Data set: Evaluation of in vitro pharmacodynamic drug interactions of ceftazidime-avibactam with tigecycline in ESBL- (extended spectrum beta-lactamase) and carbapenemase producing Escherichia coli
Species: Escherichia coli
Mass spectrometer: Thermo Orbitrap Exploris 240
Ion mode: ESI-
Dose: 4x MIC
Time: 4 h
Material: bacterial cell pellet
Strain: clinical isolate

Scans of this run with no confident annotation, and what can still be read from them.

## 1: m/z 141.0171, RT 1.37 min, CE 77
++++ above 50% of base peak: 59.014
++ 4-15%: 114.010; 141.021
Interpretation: Tentative composition C4H4F3O2-. (p = 0.54).
Chance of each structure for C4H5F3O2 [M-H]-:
- CCOC(=O)C(F)(F)F (0.25)
- other (0.75)
Annotated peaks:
- 59.014 C2H3O2- (loss of C2HF3)

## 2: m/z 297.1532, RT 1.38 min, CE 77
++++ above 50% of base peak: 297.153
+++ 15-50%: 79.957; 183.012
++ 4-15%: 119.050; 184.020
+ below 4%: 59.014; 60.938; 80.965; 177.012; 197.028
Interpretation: [M-H]- of C16H26O3S; a weak lead is 4-decan-3-ylbenzenesulfonic acid, CCCCCCCC(CC)c1ccc(S(=O)(=O)O)cc1 or something close to it. (p = 0.51).
Chance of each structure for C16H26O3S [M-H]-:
- 4-decan-3-ylbenzenesulfonic acid, CCCCCCCC(CC)c1ccc(S(=O)(=O)O)cc1 (0.26)
- 4-decan-5-ylbenzenesulfonic acid, CCCCCC(CCCC)c1ccc(S(=O)(=O)O)cc1 (0.13)
- C10-LAS, CCCCCCC(CCC)c1ccc(S(=O)(=O)O)cc1 (0.10)
- 4-decan-2-ylbenzenesulfonic acid, CCCCCCCCC(C)c1ccc(S(=O)(=O)O)cc1 (0.09)
- other (0.42)
Annotated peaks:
- 297.153 C16H25O3S- (precursor)
- 197.028 C9H9O3S- (loss of C7H16)
- 184.020 C8H8O3S-•
- 183.012 C8H7O3S- (loss of C8H18)
- 119.050 C8H7O- (loss of C8H18O2S)

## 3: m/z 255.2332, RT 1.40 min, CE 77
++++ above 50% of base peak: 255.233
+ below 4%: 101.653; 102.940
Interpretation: The ion is C16H31O2-. A better scan would help confirm this.

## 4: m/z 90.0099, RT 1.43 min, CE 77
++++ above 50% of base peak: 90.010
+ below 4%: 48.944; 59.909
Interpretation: Tentative composition C4N3-. A better scan would help confirm this.

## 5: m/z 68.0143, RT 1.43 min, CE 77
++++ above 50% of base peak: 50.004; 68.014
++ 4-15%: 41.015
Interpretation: C3H2NO-; most likely C3H3NO as [M-H]-. No structure assigned. (p = 0.90).
Chance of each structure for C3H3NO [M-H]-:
- 2-aminocycloprop-2-en-1-one, Nc1cc1=O (0.07)
- Propiolamide, C#CC(N)=O (0.06)
- 2-hydroxyprop-2-enenitrile, C=C(O)C#N (0.04)
- other (0.83)
Annotated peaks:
- 68.014 C3H2NO- (precursor)
- 50.004 C3N- (loss of H2O)

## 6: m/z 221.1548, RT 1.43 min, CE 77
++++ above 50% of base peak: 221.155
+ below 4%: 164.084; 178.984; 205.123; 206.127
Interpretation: The ion is C14H21O2-. May be an in-source fragment.

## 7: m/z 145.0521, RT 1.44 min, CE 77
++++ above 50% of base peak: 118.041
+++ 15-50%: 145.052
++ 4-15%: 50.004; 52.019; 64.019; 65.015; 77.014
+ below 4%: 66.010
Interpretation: The ion is C7H5N4-. A better scan would help confirm this. (p = 0.98).
Annotated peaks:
- 145.052 C7H5N4- (precursor)
- 118.041 C6H4N3- (loss of HCN)
- 77.014 C4HN2- (loss of C3H4N2)
- 65.015 C3HN2- (loss of C4H4N2)
- 64.019 C4H2N- (loss of C3H3N3)
- 52.019 C3H2N- (loss of C4H3N3)
- 50.004 C3N- (loss of C4H5N3)

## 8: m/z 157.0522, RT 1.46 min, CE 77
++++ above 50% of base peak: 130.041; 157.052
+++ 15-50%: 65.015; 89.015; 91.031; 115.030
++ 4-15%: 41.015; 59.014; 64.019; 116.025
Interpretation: Tentative composition C8H5N4-. (p = 0.86) The spectrum may be mixed.
Annotated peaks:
- 157.052 C8H5N4- (precursor)
- 130.041 C7H4N3- (loss of HCN)
- 91.031 C5H3N2- (loss of C3H2N2)
- 65.015 C3HN2- (loss of C5H4N2)
- 64.019 C4H2N- (loss of C4H3N3)

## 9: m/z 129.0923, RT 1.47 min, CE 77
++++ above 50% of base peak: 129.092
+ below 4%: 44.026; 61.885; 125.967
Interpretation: The ion is C7H13O2-. The spectrum may be mixed.

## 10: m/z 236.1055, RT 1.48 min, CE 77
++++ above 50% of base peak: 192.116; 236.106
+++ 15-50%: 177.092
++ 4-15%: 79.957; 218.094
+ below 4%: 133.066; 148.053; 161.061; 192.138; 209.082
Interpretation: Ranked ion formulas (unconfirmed): C9H19NO4P-, score 0.10. Precursor loses H2O to 218.094, CO2 to 192.116.

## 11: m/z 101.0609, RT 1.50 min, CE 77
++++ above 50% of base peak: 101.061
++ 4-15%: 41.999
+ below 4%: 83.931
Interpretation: Tentative composition C5H9O2-.

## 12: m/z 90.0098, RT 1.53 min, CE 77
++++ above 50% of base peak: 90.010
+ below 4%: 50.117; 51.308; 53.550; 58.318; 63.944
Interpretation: Tentative composition C4N3-. A better scan would help confirm this.

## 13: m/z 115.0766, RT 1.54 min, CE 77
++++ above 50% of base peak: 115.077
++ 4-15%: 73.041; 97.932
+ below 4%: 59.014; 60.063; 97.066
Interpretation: C6H11O2-; most likely C6H12O2 as [M-H]-. No structure assigned.

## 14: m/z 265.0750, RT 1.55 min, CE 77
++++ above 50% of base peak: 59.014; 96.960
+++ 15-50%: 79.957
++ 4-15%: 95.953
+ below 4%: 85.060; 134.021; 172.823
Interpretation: Tentative composition C10H17O6S-. (p = 0.72).
Annotated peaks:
- 96.960 HO4S- (loss of C10H16O2)
- 59.014 C2H3O2-

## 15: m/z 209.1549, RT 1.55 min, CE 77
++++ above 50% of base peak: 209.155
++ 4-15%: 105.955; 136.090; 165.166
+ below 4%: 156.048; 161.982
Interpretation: Tentative composition C13H21O2-. May be an in-source fragment.
